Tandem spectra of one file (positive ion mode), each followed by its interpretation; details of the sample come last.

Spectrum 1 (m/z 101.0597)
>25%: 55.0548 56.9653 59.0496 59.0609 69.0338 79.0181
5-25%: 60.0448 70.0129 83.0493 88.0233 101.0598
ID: C5H9O2+; most likely C5H8O2 as [M+H]+. No structure assigned. Much of the strong signal is not assigned to this ion. Eluted at 146 s.

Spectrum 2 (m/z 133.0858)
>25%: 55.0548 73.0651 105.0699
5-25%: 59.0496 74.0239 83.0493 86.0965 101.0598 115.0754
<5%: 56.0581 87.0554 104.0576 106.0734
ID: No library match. Formula: undetermined. Precursor loses H2O to 115.0754, CH4O to 101.0598, C2H4O2 to 73.0651. Small ions: 115.0754 C6H11O2+, 101.0598 C5H9O2+, 74.0239 C2H4NO2+, 73.0651 C4H9O+, 59.0496 C3H7O+, 55.0548 C4H7+. Eluted at 146 s.

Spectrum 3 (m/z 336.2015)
>25%: 55.0548 [C4H7+] 69.0339 [C4H5O+] 81.0702 [C6H9+] 83.0494 [C5H7O+] 86.0967 87.0443 [C4H7O2+] 95.0857 [C7H11+] 101.0598 [C5H9O2+] 105.0547 [C4H9O3+] 109.1014 [C8H13+] 120.0807 121.0650 [C8H9O+] 137.0597 [C8H9O2+] 151.0392 [C8H7O3+] 169.0134 [C7H5O5+] 187.0969 [C9H15O4+] 305.0815 318.2073
ID: Best ion formula, uncertain: C15H30NO7+. A better scan would help confirm this. Eluted at 150 s.

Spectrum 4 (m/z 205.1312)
>25%: 178.1203 [C9H17NNaO+ (HCN lost)] 205.1314 [C10H18N2NaO+ precursor]
5-25%: 55.0547 [C4H7+] 83.0493 [C5H7O+] 87.0441 101.0597 145.0649 173.0599
<5%: 59.0496 69.0339 105.0546 117.0698 [C9H9+ (CH9N2NaO lost)] 137.0597 145.1012 161.0597 175.0756 179.1238 187.0755
ID: Best ion formula, uncertain: C10H18N2NaO+. Eluted at 151 s.

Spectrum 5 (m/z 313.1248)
>25%: 151.0392 [C8H7O3+] 313.1259 [C13H22NaO7+ precursor]
5-25%: 107.0492 [C7H7O+] 137.0599 [C8H9O2+] 195.0631 [C8H12NaO4+] 209.0786 [C9H14NaO4+] 213.0735 [C8H14NaO5+] 220.0840 227.0892 [C9H16NaO5+ (C4H6O2 lost)] 252.1101 280.1049
<5%: 127.0367 [C4H8NaO3+] 131.0493 [C9H7O+] 133.0648 [C9H9O+] 138.0633 149.0595 [C9H9O2+] 188.0795 248.0781
ID: Best ion formula, uncertain: C13H22NaO7+. A better scan would help confirm this. Eluted at 151 s.

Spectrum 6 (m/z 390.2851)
>25%: 70.0655 86.0966 120.0808 131.0492 [C9H7O+] 137.0599 [C8H9O2+] 149.0236 [C8H5O3+] 151.0395 [C8H7O3+] 163.0753 [C10H11O2+] 167.0707 [C9H11O3+] 174.1490 [C9H20NO2+] 204.0655 243.1707 291.1942 [C18H27O3+ (C2H13NO3 lost)]
5-25%: 116.0708 132.0527 153.0547 [C8H9O3+] 161.0605 [C10H9O2+] 177.0543 [C10H9O3+]
ID: Best ion formula, uncertain: C20H40NO6+. A better scan would help confirm this. Eluted at 152 s.

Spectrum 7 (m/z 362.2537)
>25%: 67.0546 [C5H7+] 69.0702 [C5H9+] 79.0544 [C6H7+] 81.0700 [C6H9+] 83.0492 [C5H7O+] 93.0699 [C7H9+] 95.0856 [C7H11+] 97.0649 [C6H9O+] 107.0856 [C8H11+] 109.0648 [C7H9O+] 109.1014 [C8H13+] 121.1013 [C9H13+] 125.0961 [C8H13O+] 137.0962 [C9H13O+] 167.0704 [C9H11O3+] 273.1853 [C18H25O2+ (H11NO4 lost)] 291.1949 [C18H27O3+ (H9NO3 lost)] 309.2055 [C18H29O4+ (2 H2O + NH3 lost)]
ID: [M+NH4]+ of C18H32O6; a weak lead is delta14-9-PhytoF, CCC(O)C=CC(O)C1CC(O)C(CCCCCCCC(=O)O)O1 or something close to it. Eluted at 152 s.
Candidates for C18H32O6 [M+NH4]+, with the chance of each: delta14-10-PhytoF, CCC(O)C=CC1OC(C(O)CCCCCCCC(=O)O)CC1O: 0.12; delta14-9-PhytoF, CCC(O)C=CC(O)C1CC(O)C(CCCCCCCC(=O)O)O1: 0.06; FA 18:2+4O, CCC(O)C1CC(O)C(C=CC(O)CCCCCCCC(=O)O)O1: 0.06; delta10-13-PhytoF, CCC1OC(C(O)C=CC(O)CCCCCCCC(=O)O)CC1O: 0.05; none of these: 0.71

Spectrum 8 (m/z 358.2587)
>25%: 102.0914 [C5H12NO+] 137.0599 [C8H9O2+] 161.0599 [C10H9O2+] 175.0756 [C11H11O2+]
5-25%: 91.0543 [C7H7+] 119.0493 [C8H7O+] 123.1169 [C9H15+] 128.1071 [C7H14NO+] 133.0649 [C9H9O+] 147.0441 [C9H7O2+] 149.0599 [C9H9O2+] 151.0755 [C9H11O2+] 162.0678 [C10H10O2+•] 179.0708 [C10H11O3+] 187.0756 [C12H11O2+] 193.0861 [C11H13O3+] 205.0861 358.2596 [C19H36NO5+ precursor]
ID: Best ion formula, uncertain: C19H36NO5+. A better scan would help confirm this. Eluted at 155 s.

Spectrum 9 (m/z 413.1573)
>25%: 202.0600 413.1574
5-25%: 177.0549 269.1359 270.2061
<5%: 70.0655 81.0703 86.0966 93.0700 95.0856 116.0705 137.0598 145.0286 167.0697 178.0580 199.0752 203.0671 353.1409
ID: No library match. Formula: undetermined. Small ions: 116.0705 C5H10NO2+, 95.0856 C7H11+, 93.0700 C7H9+, 86.0966 C5H12N+, 81.0703 C6H9+, 70.0655 C4H8N+. Eluted at 155 s.

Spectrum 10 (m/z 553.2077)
>25%: 137.0599 [C8H9O2+] 147.0441 [C9H7O2+] 161.0600 [C10H9O2+] 179.0704 [C10H11O3+] 203.0703 [C12H11O3+] 310.1193 [C19H18O4+•] 327.1224 [C19H19O5+] 328.1297 [C19H20O5+•]
5-25%: 131.0491 [C9H7O+] 149.0599 [C9H9O2+] 151.0393 [C8H7O3+] 167.0706 [C9H11O3+] 175.0755 [C11H11O2+] 177.0549 [C10H9O3+] 249.0916 [C17H13O2+] 297.1115 [C18H17O4+] 299.1264 309.1119 [C19H17O4+]
ID: Best ion formula, uncertain: C30H33O10+. Eluted at 156 s.

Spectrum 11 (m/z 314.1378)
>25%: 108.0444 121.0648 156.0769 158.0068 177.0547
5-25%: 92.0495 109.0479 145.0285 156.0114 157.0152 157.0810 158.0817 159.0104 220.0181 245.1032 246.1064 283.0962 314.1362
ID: Composition C18H20NO4+; not identified further. Eluted at 157 s.

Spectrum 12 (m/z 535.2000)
>25%: 137.0598 [C8H9O2+] 161.0596 [C10H9O2+] 201.0546 [C12H9O3+] 203.0704 [C12H11O3+]
5-25%: 107.0493 [C7H7O+] 167.0707 [C9H11O3+] 175.0753 [C11H11O2+] 177.0551 [C10H9O3+] 191.0700 [C11H11O3+] 277.0864 [C18H13O3+] 297.1114 [C18H17O4+] 305.0809 [C19H13O4+] 307.0952 [C19H15O4+] 309.1113 [C19H17O4+] 310.1163 325.1073 [C19H17O5+] 337.1060 [C20H17O5+] 340.1301 [C20H20O5+•]
ID: Best ion formula, uncertain: C30H31O9+. Eluted at 157 s.
Candidates for C30H30O9 [M+H]+, with the chance of each: COc1cc(C2Oc3c(OC)cc(C4Oc5c(OC)cc(C=CC=O)cc5C4CO)cc3C2CO)ccc1O: 0.20; none of these: 0.80

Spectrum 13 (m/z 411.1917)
>25%: 147.0442 [C9H7O2+] 177.0548 [C10H9O3+] 235.1442 [C13H19N2O2+]
5-25%: 70.0654 [C4H8N+] 72.0811 [C4H10N+] 86.0966 [C5H12N+] 107.0491 [C7H7O+] 137.0601 [C8H9O2+] 145.0285 [C9H5O2+] 149.0597 [C9H9O2+] 218.1181 [C13H16NO2+] 265.1552 [C14H21N2O3+] 411.1899 [C23H27N2O5+ precursor]
<5%: 95.0494 [C6H7O+] 109.1011 [C8H13+] 116.0708 [C5H10NO2+] 161.0600 [C10H9O2+] 311.0806
ID: [M+H]+ of C23H26N2O5; best candidate, uncertain: COc1cc(C=CC(=O)NCCCCNC(=O)C=Cc2ccc(O)cc2)ccc1O. Likely class: Cinnamic acids and derivatives. Eluted at 157 s.
Candidates for C23H26N2O5 [M+H]+, with the chance of each: COc1cc(C=CC(=O)NCCCCNC(=O)C=Cc2ccc(O)cc2)ccc1O: 0.69; Coumaroyl feruloylputrescine, COc1cc(C=CC(=O)N(CCCCN)C(=O)C=Cc2ccc(O)cc2)ccc1O: 0.04; none of these: 0.27

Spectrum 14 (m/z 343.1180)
>25%: 137.0598 [C8H9O2+] 201.0545 [C12H9O3+] 233.0598 [C16H9O2+] 237.0921 [C16H13O2+] 265.0857 [C17H13O3+ (C2H6O3 lost)] 292.0728 [C18H12O4+•] 293.0803 [C18H13O4+ (CH6O2 lost)] 307.0959 [C19H15O4+ (2 H2O lost)] 325.1069 [C19H17O5+ (H2O lost)]
5-25%: 138.0631 175.0755 [C11H11O2+] 181.0497 [C9H9O4+] 205.0650 [C15H9O+] 250.0625 [C16H10O3+•] 266.0911 278.0572 [C17H10O4+•] 297.1115 [C18H17O4+ (CH2O2 lost)] 310.0831 [C18H14O5+•]
ID: [M+H]+ of C19H18O6; a weak lead is Decarboxylated 8,5'-diferulic acid, COc1cc(C=Cc2cc(C=CC(=O)O)cc(OC)c2O)ccc1O or something close to it. Eluted at 157 s.
Candidates for C19H18O6 [M+H]+, with the chance of each: Decarboxylated 8,5'-diferulic acid, COc1cc(C=Cc2cc(C=CC(=O)O)cc(OC)c2O)ccc1O: 0.09; COc1cc(C=Cc2cc(O)c(OC)cc2C=CC(=O)O)ccc1O: 0.09; none of these: 0.82

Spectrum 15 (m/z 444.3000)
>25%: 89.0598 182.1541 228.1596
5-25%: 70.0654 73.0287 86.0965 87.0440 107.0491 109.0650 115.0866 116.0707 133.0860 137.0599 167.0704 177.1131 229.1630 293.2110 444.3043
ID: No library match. Formula: undetermined. Small ions: 133.0860 C6H13O3+, 116.0707 C5H10NO2+, 115.0866 C5H11N2O+, 109.0650 C7H9O+, 89.0598 C4H9O2+, 87.0440 C4H7O2+, 86.0965 C5H12N+, 73.0287 C3H5O2+, 70.0654 C4H8N+. Eluted at 158 s.

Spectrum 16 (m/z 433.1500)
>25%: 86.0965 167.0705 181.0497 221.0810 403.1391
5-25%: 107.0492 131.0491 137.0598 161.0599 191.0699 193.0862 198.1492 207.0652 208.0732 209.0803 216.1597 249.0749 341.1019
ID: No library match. Formula: undetermined. Precursor loses CH2O to 403.1391. Small ions: 86.0965 C5H12N+. Eluted at 158 s.

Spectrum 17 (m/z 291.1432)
>25%: 59.0496 [C3H7O+] 69.0338 [C4H5O+] 87.0441 [C4H7O2+] 101.0597 [C5H9O2+] 119.0703 [C5H11O3+]
5-25%: 155.0703 [C8H11O3+]
<5%: 105.0546 173.0809 [C8H13O4+]
ID: [M+H]+ of C13H22O7; best candidate, uncertain: COC(=O)CC(C)OC(=O)CC(C)OC(=O)CC(C)O. Likely class: Carboxylic acids and derivatives. Eluted at 160 s.
Candidates for C13H22O7 [M+H]+, with the chance of each: COC(=O)CC(C)OC(=O)CC(C)OC(=O)CC(C)O: 0.54; 3-[3-(4-hydroxybutanoyloxy)pentanoyloxy]butanoic acid, CCC(CC(=O)OC(C)CC(=O)O)OC(=O)CCCO: 0.04; none of these: 0.42

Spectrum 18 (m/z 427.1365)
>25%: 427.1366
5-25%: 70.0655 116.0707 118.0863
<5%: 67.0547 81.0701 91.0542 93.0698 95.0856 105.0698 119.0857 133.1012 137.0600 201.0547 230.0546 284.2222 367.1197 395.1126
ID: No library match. Formula: undetermined. Small ions: 133.1012 C10H13+, 119.0857 C9H11+, 118.0863 C5H12NO2+, 116.0707 C5H10NO2+, 105.0698 C8H9+, 95.0856 C7H11+, 93.0698 C7H9+, 91.0542 C7H7+, 81.0701 C6H9+, 70.0655 C4H8N+, 67.0547 C5H7+. Eluted at 162 s.

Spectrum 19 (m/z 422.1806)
>25%: 137.0598 [C8H9O2+] 147.0442 [C9H7O2+] 161.0600 [C10H9O2+] 162.0677 [C10H10O2+•] 201.0547 [C12H9O3+] 207.0652 [C11H11O4+] 233.0807 [C13H13O4+] 325.1069 [C19H17O5+ (C2H11NO3 lost)] 337.1072 [C20H17O5+ (CH11NO3 lost)]
5-25%: 119.0491 [C8H7O+] 133.0650 [C9H9O+] 149.0598 [C9H9O2+] 150.0681 [C9H10O2+•] 151.0753 [C9H11O2+] 177.0546 [C10H9O3+] 179.0703 [C10H11O3+] 305.0803 [C19H13O4+] 355.1170 [C20H19O6+ (CH9NO2 lost)]
ID: [M+NH4]+ of C21H24O8; best candidate, uncertain: COC(=O)C=Cc1ccc(OC(CO)C(O)c2ccc(O)c(OC)c2)c(OC)c1. Eluted at 163 s.
Candidates for C21H24O8 [M+NH4]+, with the chance of each: COC(=O)C=Cc1ccc(OC(CO)C(O)c2ccc(O)c(OC)c2)c(OC)c1: 0.62; COC(=O)C=Cc1ccc(Oc2ccc(C(O)C(O)CO)cc2OC)c(OC)c1: 0.03; none of these: 0.35

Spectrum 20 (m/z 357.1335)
>25%: 62.0605 107.0493 [C7H7O+] 137.0598 [C8H9O2+] 161.0595 [C10H9O2+] 165.0548 [C9H9O3+] 177.0547 [C10H9O3+] 201.0546 [C12H9O3+] 203.0704 [C12H11O3+] 265.0858 [C17H13O3+ (C3H8O3 lost)] 277.0859 [C18H13O3+ (C2H8O3 lost)] 295.0954 [C18H15O4+ (C2H6O2 lost)] 297.1111 [C18H17O4+ (C2H4O2 lost)] 307.0959 [C19H15O4+ (CH6O2 lost)] 320.2581 325.1069 [C19H17O5+ (CH4O lost)] 327.1220 [C19H19O5+ (CH2O lost)] 357.1328 [C20H21O6+ precursor]
5-25%: 293.0806 [C18H13O4+ (C2H8O2 lost)]
ID: C20H21O6+; most likely C20H20O6 as [M+H]+. No structure assigned. Eluted at 163 s.

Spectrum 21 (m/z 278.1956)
>25%: 101.0597 [C5H9O2+] 115.0754 [C6H11O2+] 133.0861 [C6H13O3+]
5-25%: 55.0547 [C4H7+] 73.0651 [C4H9O+] 81.0700 [C6H9+] 83.0493 [C5H7O+] 95.0856 [C7H11+] 99.0443 [C5H7O2+] 109.0652 [C7H9O+] 119.0704 [C5H11O3+]
<5%: 74.0966 93.0697 [C7H9+] 109.1015 [C8H13+] 119.0859 [C9H11+] 121.1013 [C9H13+] 149.0233 223.0991
ID: C13H28NO5+; most likely C13H24O5 as [M+NH4]+. No structure assigned. A better scan would help confirm this. Eluted at 165 s.
Candidates for C13H24O5 [M+NH4]+, with the chance of each: 9-(4-hydroxybutoxy)-9-oxononanoic acid, O=C(O)CCCCCCCC(=O)OCCCCO: 0.12; none of these: 0.88

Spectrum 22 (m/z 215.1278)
>25%: 55.0548 [C4H7+] 73.0651 [C4H9O+] 83.0493 [C5H7O+] 115.0755 [C6H11O2+]
5-25%: 101.0597 [C5H9O2+] 133.1012 [C10H13+ (CH6O4 lost)]
<5%: 81.0701 95.0853 116.0786 151.1120 168.1387 187.0755 215.1265 [C11H19O4+ precursor]
ID: Best ion formula, uncertain: C11H19O4+. Eluted at 167 s.

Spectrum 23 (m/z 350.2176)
>25%: 67.0546 [C5H7+] 79.0545 [C6H7+] 81.0701 [C6H9+] 83.0493 [C5H7O+] 91.0544 [C7H7+] 93.0700 [C7H9+] 95.0856 [C7H11+] 101.0598 [C5H9O2+] 105.0699 [C8H9+] 107.0856 [C8H11+] 109.0648 [C7H9O+] 119.0857 [C9H11+] 131.0857 [C10H11+] 133.1015 [C10H13+] 145.1013 [C11H13+] 147.1169 [C11H15+] 159.1166 [C12H15+] 275.2003
ID: Best ion formula, uncertain: C16H32NO7+. Eluted at 167 s.

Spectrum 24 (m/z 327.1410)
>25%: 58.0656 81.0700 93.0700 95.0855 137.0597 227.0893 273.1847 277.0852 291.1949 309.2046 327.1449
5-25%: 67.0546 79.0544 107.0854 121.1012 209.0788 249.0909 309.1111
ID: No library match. Formula: undetermined. Small ions: 121.1012 C9H13+, 107.0854 C8H11+, 95.0855 C7H11+, 93.0700 C7H9+, 81.0700 C6H9+, 79.0544 C6H7+, 67.0546 C5H7+, 58.0656 C3H8N+. Eluted at 168 s.

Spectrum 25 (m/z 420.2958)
>25%: 67.0546 [C5H7+] 81.0701 [C6H9+] 93.0700 [C7H9+] 95.0856 [C7H11+] 107.0856 [C8H11+] 109.1013 [C8H13+] 119.0857 [C9H11+] 121.1012 [C9H13+] 133.1012 [C10H13+] 149.1326 [C11H17+] 159.1169 [C12H15+] 177.1275 [C12H17O+] 229.1435 [C12H21O4+] 269.1746 275.2003 [C18H27O2+] 309.2055 [C18H29O4+] 349.2378 [C21H33O4+ (H9NO3 lost)]
5-25%: 91.0542 [C7H7+]
ID: C21H42NO7+; most likely C21H38O7 as [M+NH4]+. No structure assigned. Eluted at 168 s.

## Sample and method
Source given for the study: environmental samples
MS platform: Q Exactive
Preparation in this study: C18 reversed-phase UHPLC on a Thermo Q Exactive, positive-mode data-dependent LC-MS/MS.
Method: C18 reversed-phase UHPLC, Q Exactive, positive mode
Project: EMP 500 Metabolomics
Tags: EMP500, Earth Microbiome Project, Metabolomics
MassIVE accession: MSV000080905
